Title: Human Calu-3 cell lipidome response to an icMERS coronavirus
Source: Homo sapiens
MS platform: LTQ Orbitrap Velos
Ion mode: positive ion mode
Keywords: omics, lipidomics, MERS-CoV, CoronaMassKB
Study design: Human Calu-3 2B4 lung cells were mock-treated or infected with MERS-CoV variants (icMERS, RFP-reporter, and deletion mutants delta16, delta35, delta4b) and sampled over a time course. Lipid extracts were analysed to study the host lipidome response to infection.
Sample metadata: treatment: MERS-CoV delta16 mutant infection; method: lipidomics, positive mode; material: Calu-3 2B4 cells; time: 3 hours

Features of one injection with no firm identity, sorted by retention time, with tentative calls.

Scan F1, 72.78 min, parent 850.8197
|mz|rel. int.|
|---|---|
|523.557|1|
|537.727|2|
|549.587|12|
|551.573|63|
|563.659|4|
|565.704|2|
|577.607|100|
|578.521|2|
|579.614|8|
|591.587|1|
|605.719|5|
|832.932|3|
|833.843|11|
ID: Tentative composition C54H108NO5+. This scan alone may not settle the call.

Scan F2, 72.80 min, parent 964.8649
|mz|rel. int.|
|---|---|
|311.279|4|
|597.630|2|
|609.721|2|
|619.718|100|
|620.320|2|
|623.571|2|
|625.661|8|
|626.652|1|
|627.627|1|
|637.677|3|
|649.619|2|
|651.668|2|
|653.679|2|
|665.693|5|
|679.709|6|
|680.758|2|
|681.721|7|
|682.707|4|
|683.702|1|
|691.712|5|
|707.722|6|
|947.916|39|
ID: Tentative composition C63H114NO5+. This scan alone may not settle the call.

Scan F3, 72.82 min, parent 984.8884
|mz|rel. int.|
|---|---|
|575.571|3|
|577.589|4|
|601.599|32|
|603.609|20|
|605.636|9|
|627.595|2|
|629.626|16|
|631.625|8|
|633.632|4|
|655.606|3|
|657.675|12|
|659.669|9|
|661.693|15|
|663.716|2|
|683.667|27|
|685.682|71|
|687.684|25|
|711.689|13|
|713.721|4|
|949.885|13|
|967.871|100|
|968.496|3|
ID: Tentative composition C63H118NO6+.
Assigned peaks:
- 577.589 = C39H77O2+
- 603.609 = C41H79O2+
- 659.669 = C45H87O2+
- 683.667 = C47H87O2+
- 685.682 = C47H89O2+
- 711.689 = C48H89NO2+•
- 967.871 = C63H115O6+

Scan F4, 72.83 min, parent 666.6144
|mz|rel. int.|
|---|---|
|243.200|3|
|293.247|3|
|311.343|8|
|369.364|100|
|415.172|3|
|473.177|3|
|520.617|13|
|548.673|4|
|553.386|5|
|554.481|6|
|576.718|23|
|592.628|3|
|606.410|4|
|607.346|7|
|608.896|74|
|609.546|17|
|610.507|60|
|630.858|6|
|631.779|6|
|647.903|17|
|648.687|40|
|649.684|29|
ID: Tentative composition C45H80NO2+. This scan alone may not settle the call.

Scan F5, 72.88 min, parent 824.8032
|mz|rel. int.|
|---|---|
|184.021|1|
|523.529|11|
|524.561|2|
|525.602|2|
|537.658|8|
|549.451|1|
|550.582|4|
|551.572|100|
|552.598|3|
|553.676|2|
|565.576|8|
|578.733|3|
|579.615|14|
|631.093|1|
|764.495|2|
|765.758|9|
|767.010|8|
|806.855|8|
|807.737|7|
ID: Tentative composition C52H106NO5+. This scan alone may not settle the call.

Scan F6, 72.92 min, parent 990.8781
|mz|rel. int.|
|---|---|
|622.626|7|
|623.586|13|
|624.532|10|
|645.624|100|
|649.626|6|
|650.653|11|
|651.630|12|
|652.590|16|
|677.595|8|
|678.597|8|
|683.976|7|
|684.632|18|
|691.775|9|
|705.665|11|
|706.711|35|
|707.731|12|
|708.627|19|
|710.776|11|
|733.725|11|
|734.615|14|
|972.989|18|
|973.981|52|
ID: Tentative composition C65H116NO5+. This scan alone may not settle the call.

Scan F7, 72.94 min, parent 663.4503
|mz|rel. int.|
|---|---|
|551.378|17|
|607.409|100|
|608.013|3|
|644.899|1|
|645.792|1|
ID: Composition C42H64O4P+; not identified further. This scan alone may not settle the call.

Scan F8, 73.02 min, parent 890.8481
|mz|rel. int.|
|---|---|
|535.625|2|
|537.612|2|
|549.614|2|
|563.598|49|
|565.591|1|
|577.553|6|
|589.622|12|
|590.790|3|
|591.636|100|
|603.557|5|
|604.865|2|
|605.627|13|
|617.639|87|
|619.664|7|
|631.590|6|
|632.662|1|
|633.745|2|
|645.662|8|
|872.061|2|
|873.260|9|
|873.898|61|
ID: Tentative composition C57H112NO5+. This scan alone may not settle the call.

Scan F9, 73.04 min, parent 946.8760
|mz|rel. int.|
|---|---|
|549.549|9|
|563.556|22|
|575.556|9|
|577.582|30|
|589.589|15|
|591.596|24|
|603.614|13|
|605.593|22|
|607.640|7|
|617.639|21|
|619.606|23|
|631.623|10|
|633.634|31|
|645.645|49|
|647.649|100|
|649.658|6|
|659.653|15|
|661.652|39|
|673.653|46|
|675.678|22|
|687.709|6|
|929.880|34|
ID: Tentative composition C60H116NO6+.

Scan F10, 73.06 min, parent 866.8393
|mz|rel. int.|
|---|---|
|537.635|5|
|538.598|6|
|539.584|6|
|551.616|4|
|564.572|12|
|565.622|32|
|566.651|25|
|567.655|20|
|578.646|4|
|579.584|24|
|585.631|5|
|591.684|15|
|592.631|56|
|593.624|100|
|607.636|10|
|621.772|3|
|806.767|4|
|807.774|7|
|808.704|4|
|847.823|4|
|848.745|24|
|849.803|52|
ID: Tentative composition C55H110NO5+. What was isolated is the M+2 isotope of that ion.

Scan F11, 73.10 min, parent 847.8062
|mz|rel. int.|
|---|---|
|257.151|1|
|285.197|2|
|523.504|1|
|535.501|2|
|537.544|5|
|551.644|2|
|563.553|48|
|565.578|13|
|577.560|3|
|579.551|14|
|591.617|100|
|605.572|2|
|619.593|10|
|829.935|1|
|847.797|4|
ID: Tentative composition C55H107O5+. This scan alone may not settle the call. Much of the strong signal is not assigned to this ion.

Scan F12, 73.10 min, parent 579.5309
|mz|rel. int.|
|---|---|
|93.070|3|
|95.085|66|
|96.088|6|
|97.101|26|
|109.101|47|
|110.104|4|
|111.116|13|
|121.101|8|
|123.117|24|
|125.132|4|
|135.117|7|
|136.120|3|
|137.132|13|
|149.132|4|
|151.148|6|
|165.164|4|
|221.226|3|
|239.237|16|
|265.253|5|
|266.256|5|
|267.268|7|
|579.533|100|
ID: Tentative composition C37H71O4+.
Assigned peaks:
- 93.070 = C7H9+
- 95.085 = C7H11+
- 97.101 = C7H13+
- 109.101 = C8H13+
- 111.116 = C8H15+
- 121.101 = C9H13+
- 123.117 = C9H15+
- 125.132 = C9H17+
- 135.117 = C10H15+
- 137.132 = C10H17+
- 149.132 = C11H17+
- 151.148 = C11H19+
- 165.164 = C12H21+
- 221.226 = C16H29+
- 239.237 = C16H31O+
- 265.253 = C18H33O+
- 267.268 = C18H35O+
- 579.533 = C37H71O4+ (precursor)

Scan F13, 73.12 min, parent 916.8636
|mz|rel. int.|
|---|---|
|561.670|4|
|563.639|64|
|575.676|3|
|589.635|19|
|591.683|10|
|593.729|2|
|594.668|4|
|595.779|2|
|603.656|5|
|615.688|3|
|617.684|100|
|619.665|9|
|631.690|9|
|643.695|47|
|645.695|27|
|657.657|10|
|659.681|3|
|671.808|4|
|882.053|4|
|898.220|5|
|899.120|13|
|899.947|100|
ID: Tentative composition C59H114NO5+. This scan alone may not settle the call.

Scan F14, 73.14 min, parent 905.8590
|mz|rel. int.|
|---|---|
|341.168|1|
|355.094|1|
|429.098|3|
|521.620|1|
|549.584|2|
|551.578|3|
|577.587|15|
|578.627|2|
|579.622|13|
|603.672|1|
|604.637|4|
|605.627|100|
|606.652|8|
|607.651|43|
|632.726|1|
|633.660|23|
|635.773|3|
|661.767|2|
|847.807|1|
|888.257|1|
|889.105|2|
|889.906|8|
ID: Tentative composition C57H113N2O5+. This scan alone may not settle the call.

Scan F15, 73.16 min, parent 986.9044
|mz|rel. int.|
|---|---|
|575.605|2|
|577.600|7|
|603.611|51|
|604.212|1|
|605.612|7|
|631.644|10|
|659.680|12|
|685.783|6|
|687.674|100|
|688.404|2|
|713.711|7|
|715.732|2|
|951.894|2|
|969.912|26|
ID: Composition C63H120NO6+; not identified further. This scan alone may not settle the call.
